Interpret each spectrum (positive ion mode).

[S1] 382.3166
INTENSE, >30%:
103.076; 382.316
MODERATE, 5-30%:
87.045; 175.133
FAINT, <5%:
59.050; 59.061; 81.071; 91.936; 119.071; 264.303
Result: By mass alone: 87.045 C4H7O2+, 81.071 C6H9+, 59.061 C2H7N2+, 59.050 C3H7O+. Tentative formulas, best first: C20H40N5O2+ (72% of fragment height). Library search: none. tR 0.5 min.

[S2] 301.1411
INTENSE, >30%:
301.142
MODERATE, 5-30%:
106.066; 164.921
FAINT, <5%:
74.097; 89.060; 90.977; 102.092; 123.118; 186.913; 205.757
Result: By mass alone: 123.118 C9H15+, 106.066 C7H8N+, 89.060 C4H9O2+, 74.097 C4H12N+. Formula: undetermined. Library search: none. tR 0.5 min.

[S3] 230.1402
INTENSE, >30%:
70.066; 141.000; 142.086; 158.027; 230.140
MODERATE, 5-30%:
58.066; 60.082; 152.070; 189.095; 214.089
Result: Ion C11H20NO4+, likely [M+H]+ of C11H19NO4; structure open. tR 0.6 min.
Assigned peaks: 58.066 = C3H8N+ (loss of C8H12O4) | 60.082 = C3H10N+ (loss of C8H10O4) | 70.066 = C4H8N+ (loss of C7H12O4) | 142.086 = C7H12NO2+ (loss of C4H8O2) | 152.070 = C8H10NO2+ (loss of C3H10O2) | 230.140 = precursor

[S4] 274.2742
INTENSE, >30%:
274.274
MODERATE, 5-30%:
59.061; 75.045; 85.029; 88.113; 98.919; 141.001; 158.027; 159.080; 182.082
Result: Tentative composition C16H36NO2+. tR 0.6 min.

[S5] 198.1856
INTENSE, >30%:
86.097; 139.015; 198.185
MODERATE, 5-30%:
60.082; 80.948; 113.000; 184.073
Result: Tentative composition C12H24NO+. This scan alone may not settle the call. tR 0.6 min.

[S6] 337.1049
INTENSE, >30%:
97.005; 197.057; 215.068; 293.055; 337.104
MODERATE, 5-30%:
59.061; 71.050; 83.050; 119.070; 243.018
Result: Ion C15H22KO6+, likely [M+K]+ of C15H22O6; structure open. This ion alone may not settle the call. tR 0.6 min.
Assigned peaks: 71.050 = C4H7O+ | 83.050 = C5H7O+ | 97.005 = C3H6KO+ | 119.070 = C5H11O3+ | 197.057 = C8H14KO3+ (loss of C7H8O3) | 215.068 = C8H16KO4+ (loss of C7H6O2) | 337.104 = precursor

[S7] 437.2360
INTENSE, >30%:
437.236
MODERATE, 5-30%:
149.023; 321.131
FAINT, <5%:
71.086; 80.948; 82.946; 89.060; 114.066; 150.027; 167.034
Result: By mass alone: 89.060 C4H9O2+, 71.086 C5H11+. Formula: undetermined. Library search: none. tR 0.6 min.

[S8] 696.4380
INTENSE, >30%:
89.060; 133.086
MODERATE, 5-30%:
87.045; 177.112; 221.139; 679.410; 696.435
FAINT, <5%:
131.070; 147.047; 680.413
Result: Likely HO-PEG15-OH, OCCOCCOCCOCCOCCOCCOCCOCCOCCOCCOCCOCCOCCOCCOCCO (C30H62O16, [M+NH4]+). tR 0.7 min.
Possible structures for C30H62O16 [M+NH4]+ (probability): 0.87 HO-PEG15-OH, OCCOCCOCCOCCOCCOCCOCCOCCOCCOCCOCCOCCOCCOCCOCCO | 0.13 something else
Assigned peaks: 87.045 = C4H7O2+ | 89.060 = C4H9O2+ from *CCOCCO | 131.070 = C6H11O3+ | 133.086 = C6H13O3+ from *CCOCCOCCO | 177.112 = C8H17O4+ from *CCOCCOCCOCCO | 221.139 = C10H21O5+ from *CCOCCOCCOCCOCCO | 679.410 = C30H63O16+ (loss of NH3) | 696.435 = precursor

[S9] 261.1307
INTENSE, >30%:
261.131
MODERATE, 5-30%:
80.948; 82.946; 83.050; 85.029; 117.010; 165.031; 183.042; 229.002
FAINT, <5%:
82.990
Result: By mass alone: 83.050 C5H7O+. Formula: undetermined. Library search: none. tR 0.7 min.

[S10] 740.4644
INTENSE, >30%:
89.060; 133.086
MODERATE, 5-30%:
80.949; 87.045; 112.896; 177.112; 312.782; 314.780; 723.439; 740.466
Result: Likely HO-PEG16-OH, OCCOCCOCCOCCOCCOCCOCCOCCOCCOCCOCCOCCOCCOCCOCCOCCO (C32H66O17, [M+NH4]+). Class: Organooxygen compounds. tR 0.7 min.
Possible structures for C32H66O17 [M+NH4]+ (probability): 0.79 HO-PEG16-OH, OCCOCCOCCOCCOCCOCCOCCOCCOCCOCCOCCOCCOCCOCCOCCOCCO | 0.21 something else
Assigned peaks: 87.045 = C4H7O2+ | 89.060 = C4H9O2+ from *CCOCCO | 133.086 = C6H13O3+ from *CCOCCOCCO | 177.112 = C8H17O4+ from *CCOCCOCCOCCO | 723.439 = C32H67O17+ (loss of NH3) | 740.466 = precursor

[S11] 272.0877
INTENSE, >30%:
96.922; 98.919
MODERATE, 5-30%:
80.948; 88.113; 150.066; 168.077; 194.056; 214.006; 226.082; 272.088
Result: Ion C10H14N3O6+, likely [M+H]+ of C10H13N3O6; structure open. Some main peaks are unassigned, so the spectrum may be mixed. tR 0.7 min.

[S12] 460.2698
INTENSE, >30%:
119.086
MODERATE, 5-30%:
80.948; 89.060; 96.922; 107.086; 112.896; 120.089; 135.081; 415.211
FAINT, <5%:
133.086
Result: By mass alone: 119.086 C9H11+, 107.086 C8H11+, 89.060 C4H9O2+. Tentative formulas, best first: C26H38NO6+ (65% of fragment height). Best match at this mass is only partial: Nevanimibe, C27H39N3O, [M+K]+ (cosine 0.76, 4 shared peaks). tR 0.7 min.

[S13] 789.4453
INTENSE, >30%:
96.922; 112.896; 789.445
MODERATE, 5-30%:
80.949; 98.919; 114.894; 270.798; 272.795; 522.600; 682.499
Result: Tentative composition C34H70NaO18+. This ion alone may not settle the call. Some main peaks are unassigned, so the spectrum may be mixed. tR 0.7 min.

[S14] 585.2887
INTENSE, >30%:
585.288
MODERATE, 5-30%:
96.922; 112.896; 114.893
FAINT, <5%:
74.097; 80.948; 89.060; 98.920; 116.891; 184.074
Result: By mass alone: 89.060 C4H9O2+, 74.097 C4H12N+. Formula: undetermined. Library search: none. tR 0.7 min.

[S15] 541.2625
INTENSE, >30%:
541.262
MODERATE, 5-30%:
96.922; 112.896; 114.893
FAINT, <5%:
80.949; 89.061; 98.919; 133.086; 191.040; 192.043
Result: Tentative composition C22H46KO12+. This ion alone may not settle the call. tR 0.7 min.

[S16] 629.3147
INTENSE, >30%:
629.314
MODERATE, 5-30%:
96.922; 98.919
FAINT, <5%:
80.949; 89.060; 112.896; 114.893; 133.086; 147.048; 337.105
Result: Tentative composition C26H54KO14+. This ion alone may not settle the call. tR 0.7 min.

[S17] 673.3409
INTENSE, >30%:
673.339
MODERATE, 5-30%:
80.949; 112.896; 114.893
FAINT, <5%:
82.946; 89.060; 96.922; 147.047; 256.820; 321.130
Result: The ion is C28H58KO15+. This ion alone may not settle the call. tR 0.7 min.

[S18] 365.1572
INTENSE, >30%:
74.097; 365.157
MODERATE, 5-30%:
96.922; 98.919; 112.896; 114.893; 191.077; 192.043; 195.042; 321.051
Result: By mass alone: 74.097 C4H12N+. Formula: undetermined. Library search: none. tR 0.7 min.

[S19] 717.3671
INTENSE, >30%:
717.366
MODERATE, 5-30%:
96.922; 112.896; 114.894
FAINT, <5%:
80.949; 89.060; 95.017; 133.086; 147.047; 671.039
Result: The ion is C30H62KO16+. This ion alone may not settle the call. tR 0.7 min.

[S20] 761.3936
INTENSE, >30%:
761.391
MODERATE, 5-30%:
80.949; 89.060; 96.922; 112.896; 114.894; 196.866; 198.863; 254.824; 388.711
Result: By mass alone: 89.060 C4H9O2+. Formula: undetermined. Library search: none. tR 0.7 min.

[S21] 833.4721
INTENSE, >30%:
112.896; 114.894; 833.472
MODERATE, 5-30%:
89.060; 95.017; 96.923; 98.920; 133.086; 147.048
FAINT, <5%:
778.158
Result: Tentative composition C36H74NaO19+. This ion alone may not settle the call. Some main peaks are unassigned, so the spectrum may be mixed. tR 0.7 min.

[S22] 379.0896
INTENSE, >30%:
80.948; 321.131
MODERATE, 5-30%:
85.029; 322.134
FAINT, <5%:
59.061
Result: Likely metal adduct ion. tR 0.7 min.

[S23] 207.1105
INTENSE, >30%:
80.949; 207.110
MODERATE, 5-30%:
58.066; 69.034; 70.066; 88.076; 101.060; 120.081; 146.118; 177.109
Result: By mass alone: 88.076 C4H10NO+, 70.066 C4H8N+, 69.034 C4H5O+, 58.066 C3H8N+. Formula: undetermined. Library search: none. tR 0.7 min.

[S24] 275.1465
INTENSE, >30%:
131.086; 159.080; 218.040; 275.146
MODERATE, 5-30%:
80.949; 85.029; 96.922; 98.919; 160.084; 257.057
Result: By mass alone: 131.086 C10H11+. Formula: undetermined. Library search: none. tR 0.8 min.

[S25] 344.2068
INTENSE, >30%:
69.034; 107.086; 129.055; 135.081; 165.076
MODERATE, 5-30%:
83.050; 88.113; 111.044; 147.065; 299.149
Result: Tentative composition C17H30NO6+. tR 0.8 min.
Assigned peaks: 69.034 = C4H5O+ | 83.050 = C5H7O+ | 107.086 = C8H11+ | 111.044 = C6H7O2+ | 129.055 = C6H9O3+ | 135.081 = C9H11O+ | 147.065 = C6H11O4+ (loss of C11H19NO2) | 165.076 = C6H13O5+ (loss of C11H17NO) | 299.149 = C15H23O6+ (loss of C2H7N)

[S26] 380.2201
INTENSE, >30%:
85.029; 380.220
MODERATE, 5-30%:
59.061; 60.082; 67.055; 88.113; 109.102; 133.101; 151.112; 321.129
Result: By mass alone: 133.101 C10H13+, 109.102 C8H13+, 88.113 C5H14N+, 85.029 C4H5O2+, 67.055 C5H7+, 60.082 C3H10N+, 59.061 C2H7N2+. Formula: undetermined. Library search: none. tR 0.8 min.

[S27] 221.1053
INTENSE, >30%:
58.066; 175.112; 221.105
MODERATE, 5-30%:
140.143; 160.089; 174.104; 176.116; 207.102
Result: By mass alone: 140.143 C9H18N+, 58.066 C3H8N+. Formula: undetermined. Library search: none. tR 0.8 min.

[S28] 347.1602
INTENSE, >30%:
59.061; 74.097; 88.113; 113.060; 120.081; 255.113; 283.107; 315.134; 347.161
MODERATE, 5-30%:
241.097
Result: Tentative composition C18H23N2O5+. tR 0.8 min.
Assigned peaks: 59.061 = C2H7N2+ | 74.097 = C4H12N+ | 88.113 = C5H14N+ | 113.060 = C6H9O2+ | 120.081 = C8H10N+ | 241.097 = C14H13N2O2+ (loss of C4H10O3) | 255.113 = C15H15N2O2+ (loss of C3H8O3) | 283.107 = C16H15N2O3+ (loss of C2H8O2) | 315.134 = C17H19N2O4+ (loss of CH4O) | 347.161 = precursor

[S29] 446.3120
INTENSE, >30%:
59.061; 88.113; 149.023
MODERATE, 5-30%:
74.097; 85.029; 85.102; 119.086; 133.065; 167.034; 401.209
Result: By mass alone: 119.086 C9H11+, 88.113 C5H14N+, 85.102 C6H13+, 85.029 C4H5O2+, 74.097 C4H12N+, 59.061 C2H7N2+. Formula: undetermined. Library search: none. tR 0.8 min.

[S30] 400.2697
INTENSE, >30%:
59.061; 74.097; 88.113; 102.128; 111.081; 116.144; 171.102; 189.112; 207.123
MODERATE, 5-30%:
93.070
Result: By mass alone: 116.144 C7H18N+, 102.128 C6H16N+, 93.070 C7H9+, 88.113 C5H14N+, 74.097 C4H12N+, 59.061 C2H7N2+. Formula: undetermined. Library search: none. tR 0.8 min.

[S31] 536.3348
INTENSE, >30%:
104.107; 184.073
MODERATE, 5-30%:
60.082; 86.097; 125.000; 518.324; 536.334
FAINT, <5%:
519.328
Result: Tentatively the lipid LPC 18:2;O (C26H50NO8P, [M+H]+). tR 0.8 min.
Assigned peaks: 60.082 = C3H10N+ | 86.097 = C5H12N+ | 104.107 = C5H14NO+ | 125.000 = C2H6O4P+ | 518.324 = C26H49NO7P+ (loss of H2O) | 536.334 = precursor

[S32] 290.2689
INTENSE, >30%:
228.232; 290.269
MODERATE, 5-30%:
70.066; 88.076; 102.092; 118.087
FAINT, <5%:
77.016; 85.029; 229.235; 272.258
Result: Tentatively 2-[decyl-[2-(2-hydroxyethoxy)ethyl]amino]ethanol, CCCCCCCCCCN(CCO)CCOCCO or a related isomer (C16H35NO3, [M+H]+). tR 0.8 min.
Possible structures for C16H35NO3 [M+H]+ (probability): 0.68 2-[decyl-[2-(2-hydroxyethoxy)ethyl]amino]ethanol, CCCCCCCCCCN(CCO)CCOCCO | 0.32 something else
Assigned peaks: 70.066 = C4H8N+ | 85.029 = C4H5O2+ | 88.076 = C4H10NO+ | 102.092 = C5H12NO+ (loss of C11H24O2) | 118.087 = C5H12NO2+ (loss of C11H24O) | 228.232 = C14H30NO+ (loss of C2H6O2) | 272.258 = C16H34NO2+ (loss of H2O) | 290.269 = precursor

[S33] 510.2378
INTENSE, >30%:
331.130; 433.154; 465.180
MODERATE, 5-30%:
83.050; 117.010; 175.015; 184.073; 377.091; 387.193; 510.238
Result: Mass differences fit C2H7N to 465.180. By mass alone: 83.050 C5H7O+. Formula: undetermined. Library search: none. tR 0.8 min.

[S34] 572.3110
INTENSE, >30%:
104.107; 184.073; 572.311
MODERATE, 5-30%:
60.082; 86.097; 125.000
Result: By mass alone: 104.107 C5H14NO+, 86.097 C5H12N+, 60.082 C3H10N+. Formula: undetermined. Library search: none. tR 0.8 min.

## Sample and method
Species: Homo sapiens
Extract: chloroform/methanol (2:1)
Material: plasma
Title: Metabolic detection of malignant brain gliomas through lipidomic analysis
